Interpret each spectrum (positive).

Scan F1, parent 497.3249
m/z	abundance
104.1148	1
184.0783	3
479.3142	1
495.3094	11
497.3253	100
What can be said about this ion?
Best ion formula, uncertain: C29H46NaO5+. This scan alone may not settle the call. RT 6.9 min.

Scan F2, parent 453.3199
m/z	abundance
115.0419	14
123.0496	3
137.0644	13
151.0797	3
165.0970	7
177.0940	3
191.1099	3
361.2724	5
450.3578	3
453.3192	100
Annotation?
Composition C24H46NaO6+; not identified further. This scan alone may not settle the call. RT 6.9 min.

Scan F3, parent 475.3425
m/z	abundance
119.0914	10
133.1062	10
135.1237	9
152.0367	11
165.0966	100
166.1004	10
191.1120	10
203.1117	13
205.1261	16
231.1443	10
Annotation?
Best ion formula, uncertain: C29H47O5+. This ion alone may not settle the call. Some main peaks are unassigned, so the spectrum may be mixed. RT 7.0 min.

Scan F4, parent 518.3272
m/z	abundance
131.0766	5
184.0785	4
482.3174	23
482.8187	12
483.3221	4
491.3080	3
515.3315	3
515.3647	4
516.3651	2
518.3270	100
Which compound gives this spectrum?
Best ion formula, uncertain: C26H49NO7P+. This scan alone may not settle the call. RT 7.0 min.

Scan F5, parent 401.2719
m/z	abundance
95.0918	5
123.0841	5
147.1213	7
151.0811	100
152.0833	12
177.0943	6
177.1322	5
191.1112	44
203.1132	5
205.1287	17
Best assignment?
Best ion formula, uncertain: C23H38NaO4+. This ion alone may not settle the call. Some main peaks are unassigned, so the spectrum may be mixed. RT 7.2 min.

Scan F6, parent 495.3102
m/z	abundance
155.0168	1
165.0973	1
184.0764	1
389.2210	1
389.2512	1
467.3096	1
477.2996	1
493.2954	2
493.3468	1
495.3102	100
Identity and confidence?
Best ion formula, uncertain: C26H43N2O7+. This scan alone may not settle the call. RT 7.2 min.

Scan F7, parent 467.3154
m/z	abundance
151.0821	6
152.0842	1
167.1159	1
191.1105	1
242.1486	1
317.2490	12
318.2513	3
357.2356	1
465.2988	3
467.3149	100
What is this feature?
Best ion formula, uncertain: C28H44NaO4+. This scan alone may not settle the call. RT 7.2 min.

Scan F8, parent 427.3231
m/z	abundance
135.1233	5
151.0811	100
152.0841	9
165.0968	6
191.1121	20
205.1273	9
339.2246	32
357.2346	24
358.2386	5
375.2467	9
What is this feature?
Ion C28H43O3+, likely [M+H]+ of C28H42O3; structure open. Some main peaks are unassigned, so the spectrum may be mixed. RT 7.2 min.

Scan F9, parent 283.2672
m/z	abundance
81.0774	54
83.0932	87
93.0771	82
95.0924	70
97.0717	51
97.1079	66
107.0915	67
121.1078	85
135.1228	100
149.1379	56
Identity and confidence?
No annotation. RT 7.2 min.

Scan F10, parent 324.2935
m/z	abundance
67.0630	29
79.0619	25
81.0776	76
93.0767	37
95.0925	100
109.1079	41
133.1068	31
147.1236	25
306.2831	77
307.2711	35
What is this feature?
Best ion formula, uncertain: C20H38NO2+. This scan alone may not settle the call. Some main peaks are unassigned, so the spectrum may be mixed. RT 7.3 min.

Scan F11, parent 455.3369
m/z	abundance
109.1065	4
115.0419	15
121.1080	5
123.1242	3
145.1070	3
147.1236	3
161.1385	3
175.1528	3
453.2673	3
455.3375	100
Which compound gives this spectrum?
Best ion formula, uncertain: C24H48NaO6+. This scan alone may not settle the call. RT 7.3 min.

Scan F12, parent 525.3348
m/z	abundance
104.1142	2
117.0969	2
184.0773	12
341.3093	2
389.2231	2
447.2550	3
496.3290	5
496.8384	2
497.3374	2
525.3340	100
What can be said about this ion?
Losses from the precursor: CO to 497.3374. RT 7.4 min.

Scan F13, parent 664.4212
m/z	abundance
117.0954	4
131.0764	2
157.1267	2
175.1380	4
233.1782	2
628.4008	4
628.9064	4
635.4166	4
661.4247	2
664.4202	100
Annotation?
Losses from the precursor: 2 H2O to 628.4008. RT 7.5 min.

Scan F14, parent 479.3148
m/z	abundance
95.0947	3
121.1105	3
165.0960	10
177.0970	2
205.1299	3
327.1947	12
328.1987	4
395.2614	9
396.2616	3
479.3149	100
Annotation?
Ion C29H44NaO4+, likely [M+Na]+ of C29H44O4; structure open. RT 7.6 min.

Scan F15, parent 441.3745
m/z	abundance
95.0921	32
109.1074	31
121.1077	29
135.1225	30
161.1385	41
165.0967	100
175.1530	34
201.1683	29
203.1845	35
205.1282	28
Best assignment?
Best ion formula, uncertain: C30H49O2+. Some main peaks are unassigned, so the spectrum may be mixed. RT 7.6 min.

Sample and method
Organism: Mus musculus
Mass spectrometer: impact
Preparation in this study: Frozen fecal pellets extracted with 50% methanol; reverse-phase C18 LC-MS on a Bruker maXis Impact QTOF, ESI positive mode.
Latitude and longitude as deposited: 32.84 N, 117.26 W
Extract: 50% methanol
Time: day 3 post-infection
Method: LC-MS C18 positive ESI, maXis Impact
Material: feces
Infection phase: post
Health: Chagas disease (infected)
Treatment: Trypanosoma cruzi infection (CL+Luc)
Accession: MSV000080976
